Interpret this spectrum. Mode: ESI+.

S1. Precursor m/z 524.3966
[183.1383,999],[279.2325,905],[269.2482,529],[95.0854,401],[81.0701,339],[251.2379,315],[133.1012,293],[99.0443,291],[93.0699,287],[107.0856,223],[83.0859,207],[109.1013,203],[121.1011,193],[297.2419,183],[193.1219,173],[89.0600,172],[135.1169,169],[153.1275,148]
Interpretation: Tentative composition C30H54NO6+. This scan alone may not settle the call. Elutes at 7.2 min.
Peaks:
- 297.2419 C18H33O3+
- 279.2325 C18H31O2+
- 269.2482 C17H33O2+
- 251.2379 C17H31O+
- 193.1219 C12H17O2+
- 183.1383 C11H19O2+
- 153.1275 C10H17O+
- 135.1169 C10H15+
- 109.1013 C8H13+
- 107.0856 C8H11+
- 99.0443 C5H7O2+
- 95.0854 C7H11+
- 93.0699 C7H9+
- 83.0859 C6H11+
- 81.0701 C6H9+

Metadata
Study organism: Homo sapiens
Mass spectrometer: Q Exactive
Preparation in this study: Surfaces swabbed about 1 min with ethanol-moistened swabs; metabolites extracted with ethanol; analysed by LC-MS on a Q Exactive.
Setting: house
Extract: ethanol
Material: surface swab
Study: Homechem LCMS data
